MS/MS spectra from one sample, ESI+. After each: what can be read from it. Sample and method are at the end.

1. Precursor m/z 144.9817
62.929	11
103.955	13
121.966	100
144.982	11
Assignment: Likely inorganic or metal-containing ion. Confidence 0.80. RT 445 s.

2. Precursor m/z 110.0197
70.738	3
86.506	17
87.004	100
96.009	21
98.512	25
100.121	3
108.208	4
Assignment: Likely magnesium adduct ion: MgC2H4N3O+. A better scan would help confirm this. Confidence 0.90. RT 446 s.

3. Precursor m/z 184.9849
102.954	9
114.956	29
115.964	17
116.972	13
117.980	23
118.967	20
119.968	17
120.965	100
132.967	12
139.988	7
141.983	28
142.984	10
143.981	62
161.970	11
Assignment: Likely inorganic or metal-containing ion. Confidence 0.80. RT 447 s.

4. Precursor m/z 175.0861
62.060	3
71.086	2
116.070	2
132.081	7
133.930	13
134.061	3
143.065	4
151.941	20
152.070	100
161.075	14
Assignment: Best ion formula, uncertain: C10H11N2O+. This spectrum alone may not be enough to confirm it. Much of the strong signal is not assigned to this ion. RT 448 s.

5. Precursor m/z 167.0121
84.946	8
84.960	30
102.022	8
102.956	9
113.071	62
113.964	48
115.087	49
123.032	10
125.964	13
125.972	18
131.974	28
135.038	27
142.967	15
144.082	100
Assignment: Likely inorganic or metal-containing ion. A better scan would help confirm this. Confidence 0.78. RT 448 s.

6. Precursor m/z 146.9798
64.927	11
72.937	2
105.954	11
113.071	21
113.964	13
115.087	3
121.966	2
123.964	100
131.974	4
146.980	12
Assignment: Likely inorganic or metal-containing ion. Confidence 0.80. RT 448 s.

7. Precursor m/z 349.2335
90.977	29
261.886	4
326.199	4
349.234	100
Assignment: Best ion formula, uncertain: C19H34NaO4+. This ion alone may not settle the call. RT 449 s.

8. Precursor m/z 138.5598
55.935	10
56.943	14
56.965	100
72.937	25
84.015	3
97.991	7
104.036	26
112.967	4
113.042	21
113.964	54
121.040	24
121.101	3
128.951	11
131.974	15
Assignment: Likely inorganic or metal-containing ion. Confidence 0.80. RT 450 s.

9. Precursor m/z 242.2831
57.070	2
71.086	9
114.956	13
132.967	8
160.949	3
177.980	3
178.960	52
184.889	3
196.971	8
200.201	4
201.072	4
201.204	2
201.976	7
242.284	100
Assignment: Best ion formula, uncertain: C16H36N+. This spectrum alone may not be enough to confirm it. RT 450 s.

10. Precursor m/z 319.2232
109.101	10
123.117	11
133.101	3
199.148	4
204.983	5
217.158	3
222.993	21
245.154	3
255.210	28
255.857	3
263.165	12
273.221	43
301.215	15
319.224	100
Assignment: The ion is C18H32NaO3+. This ion alone may not settle the call. RT 450 s.

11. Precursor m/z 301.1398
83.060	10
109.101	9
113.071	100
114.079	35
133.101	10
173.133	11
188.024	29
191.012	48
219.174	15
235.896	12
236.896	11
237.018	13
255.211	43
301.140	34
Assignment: Best ion formula, uncertain: C16H22NaO4+. This ion alone may not settle the call. Much of the strong signal is not assigned to this ion. RT 454 s.

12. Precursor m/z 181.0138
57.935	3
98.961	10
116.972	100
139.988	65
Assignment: Likely inorganic or metal-containing ion. Confidence 0.80. RT 454 s.

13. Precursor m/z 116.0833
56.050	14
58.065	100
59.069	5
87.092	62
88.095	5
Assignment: By mass alone: 58.065 C3H8N+, 56.050 C3H6N+. RT 454 s.

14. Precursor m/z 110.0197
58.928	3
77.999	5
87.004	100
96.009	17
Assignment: Likely magnesium adduct ion: MgC2H4N3O+. Confidence 0.92. RT 455 s.

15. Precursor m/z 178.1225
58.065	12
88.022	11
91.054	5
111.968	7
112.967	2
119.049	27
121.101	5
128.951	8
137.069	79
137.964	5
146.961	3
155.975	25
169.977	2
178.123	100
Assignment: Best ion formula, uncertain: C11H16NO+. RT 455 s.

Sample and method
Organism or sample type: Nasua nasua
Mass spectrometer: Q Exactive
Run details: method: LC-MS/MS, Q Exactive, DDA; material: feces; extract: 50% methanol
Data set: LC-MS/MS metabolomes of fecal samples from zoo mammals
